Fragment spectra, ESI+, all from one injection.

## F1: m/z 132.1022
132.1013:100[C6H14NO2+ precursor] 86.0957:93[C5H12N+ (loss of CH2O2)] 95.0028:13 108.0202:13 111.0187:13 105.0717:9 112.0163:8 115.9658:6
What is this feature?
Ion C6H14NO2+, likely [M+H]+ of C6H13NO2; structure open. Likely class: Carboxylic acids and derivatives. A better scan would help confirm this. Confidence 0.89. It comes off at 10.4 min.
Chance of each structure for C6H13NO2 [M+H]+: Leucine, CC(C)CC(N)C(=O)O, p=0.35; Isoleucine, CCC(C)C(N)C(=O)O, p=0.10; not listed, p=0.55

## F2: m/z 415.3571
151.0746:100[C9H11O2+] 191.1066:18[C12H15O2+] 415.3571:11[C28H47O2+ precursor] 152.0759:5 177.0886:4 192.1103:4 205.1185:4 165.0909:4 123.0815:4 413.3711:3
What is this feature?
The ion is C28H47O2+. A better scan would help confirm this. Confidence 0.91. It comes off at 10.4 min.
Chance of each structure for C28H46O2 [M+H]+: CC(=CCCC1(C)CCc2cc(O)c(C)c(C)c2O1)CCCC(C)CCCC(C)C, p=0.12; CC(C)=CCCC(C)CCCC(C)CCCC1(C)CCc2cc(O)c(C)c(C)c2O1, p=0.10; CC(=CCCC(C)CCCC1(C)CCc2cc(O)c(C)c(C)c2O1)CCCC(C)C, p=0.09; CC(=CCCC(C)CCCC1(C)CCc2c(C)c(O)cc(C)c2O1)CCCC(C)C, p=0.05; CC(C)=CCCC(C)CCCC(C)CCCC1(C)CCc2c(C)c(O)cc(C)c2O1, p=0.04; not listed, p=0.60

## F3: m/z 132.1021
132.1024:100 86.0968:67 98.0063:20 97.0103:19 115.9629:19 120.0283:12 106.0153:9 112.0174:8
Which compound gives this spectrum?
Ion C6H14NO2+, likely [M+H]+ of C6H13NO2; structure open. It comes off at 10.4 min.

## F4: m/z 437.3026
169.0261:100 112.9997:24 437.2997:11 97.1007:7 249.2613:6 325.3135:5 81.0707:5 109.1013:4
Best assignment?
Low-mass fragments fit 97.1007 C7H13+. Tentative formulas, best first: C22H46O6P+ 0.45. It comes off at 10.4 min.

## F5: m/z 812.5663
552.5345:100[C35H70NO3+] 553.5414:31 812.5599:14[C41H83NO12P+ precursor] 534.5207:10 308.2953:8[C20H38NO+] 326.3044:7[C20H40NO2+] 554.5394:5
What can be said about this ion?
Ion C41H83NO12P+, likely [M+H]+ of C41H82NO12P; structure open. Confidence 0.83. It comes off at 10.4 min.

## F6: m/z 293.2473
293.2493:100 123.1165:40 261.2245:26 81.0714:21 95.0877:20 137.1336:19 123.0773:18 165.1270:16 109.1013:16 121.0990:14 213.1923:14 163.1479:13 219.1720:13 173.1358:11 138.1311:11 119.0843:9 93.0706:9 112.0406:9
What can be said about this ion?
The ion is C19H33O2+. It comes off at 10.5 min.

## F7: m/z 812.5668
552.5339:100[C35H70NO3+] 553.5382:34 812.5615:14[C41H83NO12P+ precursor] 554.5471:6 534.5204:5 326.3063:4[C20H40NO2+] 650.5134:4[C35H73NO7P+] 535.5322:4 308.2962:3
Which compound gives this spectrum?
Ion C41H83NO12P+, likely [M+H]+ of C41H82NO12P; structure open. Confidence 0.82. It comes off at 10.5 min.

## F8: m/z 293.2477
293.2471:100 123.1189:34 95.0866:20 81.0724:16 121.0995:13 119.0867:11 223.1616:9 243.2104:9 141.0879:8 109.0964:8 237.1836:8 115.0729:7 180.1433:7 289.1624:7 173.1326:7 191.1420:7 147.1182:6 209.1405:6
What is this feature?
The ion is C19H33O2+. It comes off at 10.5 min.

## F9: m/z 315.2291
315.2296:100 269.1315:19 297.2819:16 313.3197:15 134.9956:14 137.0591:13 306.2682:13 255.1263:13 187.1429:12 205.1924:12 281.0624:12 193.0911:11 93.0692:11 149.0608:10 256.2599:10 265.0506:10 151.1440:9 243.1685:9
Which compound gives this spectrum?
The ion is C19H32NaO2+. Another ion of the same compound would help confirm this. It comes off at 10.5 min.

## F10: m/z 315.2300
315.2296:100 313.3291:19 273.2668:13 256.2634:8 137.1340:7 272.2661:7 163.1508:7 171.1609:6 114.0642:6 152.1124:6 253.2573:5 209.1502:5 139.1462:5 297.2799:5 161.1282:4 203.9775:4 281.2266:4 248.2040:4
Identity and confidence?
The ion is C19H32NaO2+. Another ion of the same compound would help confirm this. It comes off at 10.5 min.

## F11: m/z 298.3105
256.2630:100[C16H34NO+ (loss of C3H6)] 298.3083:34[C19H40NO+ precursor] 257.2665:14
Which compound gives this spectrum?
Ion C19H40NO+, likely [M+H]+ of C19H39NO; structure open. Confidence 0.88. It comes off at 10.6 min.

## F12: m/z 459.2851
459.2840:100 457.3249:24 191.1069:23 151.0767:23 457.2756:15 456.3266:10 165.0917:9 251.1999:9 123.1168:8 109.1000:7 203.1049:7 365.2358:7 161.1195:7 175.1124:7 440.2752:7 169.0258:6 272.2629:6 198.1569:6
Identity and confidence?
Low-mass fragments fit 165.0917 C10H13O2+, 123.1168 C9H15+. It comes off at 10.6 min.

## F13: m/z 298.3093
256.2631:100[C16H34NO+ (loss of C3H6)] 298.3102:44[C19H40NO+ precursor] 257.2643:12 258.2761:3
Identity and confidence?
Ion C19H40NO+, likely [M+H]+ of C19H39NO; structure open. Likely class: Fatty Acyls. A better scan would help confirm this. Confidence 0.92. It comes off at 10.6 min.
Chance of each structure for C19H39NO [M+H]+: Palmitoylisopropylamide, CCCCCCCCCCCCCCCC(=O)NC(C)C, p=0.30; Hexadecanoic acid propylamide, CCCCCCCCCCCCCCCC(=O)NCCC, p=0.03; not listed, p=0.67

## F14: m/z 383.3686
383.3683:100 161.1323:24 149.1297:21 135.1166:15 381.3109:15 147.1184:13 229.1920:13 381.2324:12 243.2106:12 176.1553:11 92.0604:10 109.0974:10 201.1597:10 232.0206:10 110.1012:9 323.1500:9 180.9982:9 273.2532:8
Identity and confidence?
Tentative composition C28H47+. A better scan would help confirm this. It comes off at 10.7 min.

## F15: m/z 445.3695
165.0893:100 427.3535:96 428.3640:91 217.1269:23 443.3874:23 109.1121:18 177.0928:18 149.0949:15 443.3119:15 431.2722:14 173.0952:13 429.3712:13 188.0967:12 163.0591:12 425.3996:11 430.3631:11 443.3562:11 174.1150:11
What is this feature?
The ion is C29H49O3+. A better scan would help confirm this. It comes off at 10.9 min.

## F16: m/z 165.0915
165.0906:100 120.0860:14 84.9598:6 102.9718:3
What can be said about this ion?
Tentative composition C10H13O2+. May be an in-source fragment. It comes off at 10.9 min.

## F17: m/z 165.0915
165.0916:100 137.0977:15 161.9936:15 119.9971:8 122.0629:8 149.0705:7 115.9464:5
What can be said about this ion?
Tentative composition C10H13O2+. May be an in-source fragment. It comes off at 10.9 min.

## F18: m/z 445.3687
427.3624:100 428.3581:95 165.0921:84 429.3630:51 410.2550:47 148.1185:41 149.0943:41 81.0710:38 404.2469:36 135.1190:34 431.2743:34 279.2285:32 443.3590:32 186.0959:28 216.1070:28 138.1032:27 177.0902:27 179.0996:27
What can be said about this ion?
The ion is C29H49O3+. A better scan would help confirm this. Much of the strong signal is not assigned to this ion. It comes off at 10.9 min.

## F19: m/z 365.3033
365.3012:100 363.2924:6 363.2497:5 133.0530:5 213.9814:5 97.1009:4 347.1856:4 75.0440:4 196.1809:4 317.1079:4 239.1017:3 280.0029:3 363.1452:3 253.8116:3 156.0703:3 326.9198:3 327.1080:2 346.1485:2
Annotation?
The ion is C21H42NaO3+. Another ion of the same compound would help confirm this. It comes off at 10.9 min.

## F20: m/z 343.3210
75.0446:100[C3H7O2+] 341.2451:24 93.0584:23 84.9735:15 266.0756:13 97.1017:12[C7H13+] 341.1872:11 85.1024:11 127.1488:10[C9H19+] 274.2059:10 325.1628:9 168.1751:9 332.1879:8 139.9627:7 185.0690:7 341.1533:6 325.3291:6 320.0877:5
Annotation?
Ion C21H43O3+, likely [M+H]+ of C21H42O3; structure open. Confidence 0.76. It comes off at 10.9 min.

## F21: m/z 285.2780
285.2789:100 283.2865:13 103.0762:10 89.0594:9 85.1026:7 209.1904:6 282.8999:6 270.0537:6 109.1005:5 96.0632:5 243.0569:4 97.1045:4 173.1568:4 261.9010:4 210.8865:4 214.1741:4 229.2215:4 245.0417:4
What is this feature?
Tentative composition C18H37O2+. A better scan would help confirm this. It comes off at 11.0 min.

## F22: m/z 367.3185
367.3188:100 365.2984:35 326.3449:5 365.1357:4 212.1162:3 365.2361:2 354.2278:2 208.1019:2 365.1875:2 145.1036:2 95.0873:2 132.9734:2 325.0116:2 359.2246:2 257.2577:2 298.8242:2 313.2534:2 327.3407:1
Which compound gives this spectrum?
Tentative composition C21H44NaO3+. Another ion of the same compound would help confirm this. It comes off at 11.0 min.

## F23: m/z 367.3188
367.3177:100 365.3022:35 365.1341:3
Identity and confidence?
Tentative composition C21H44NaO3+. Another ion of the same compound would help confirm this. It comes off at 11.0 min.

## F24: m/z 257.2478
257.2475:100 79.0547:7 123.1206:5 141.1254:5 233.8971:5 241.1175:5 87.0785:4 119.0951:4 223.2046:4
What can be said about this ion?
Tentative composition C16H33O2+. It comes off at 11.0 min.

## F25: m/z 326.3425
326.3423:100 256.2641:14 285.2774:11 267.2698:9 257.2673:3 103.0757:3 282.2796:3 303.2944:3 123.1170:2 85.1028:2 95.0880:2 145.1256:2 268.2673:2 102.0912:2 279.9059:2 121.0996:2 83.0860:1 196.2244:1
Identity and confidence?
Tentatively amylamine-C16:0, CCCCCCCCCCCCCCCC(=O)NCCCCC or a related isomer (C21H43NO, [M+H]+). It comes off at 11.0 min.

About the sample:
Organism or sample type: Mus musculus
Acquired on: Bruker impact HD (Q-TOF)
Time: embryonic day 17.5
Material: cecum
Dataset: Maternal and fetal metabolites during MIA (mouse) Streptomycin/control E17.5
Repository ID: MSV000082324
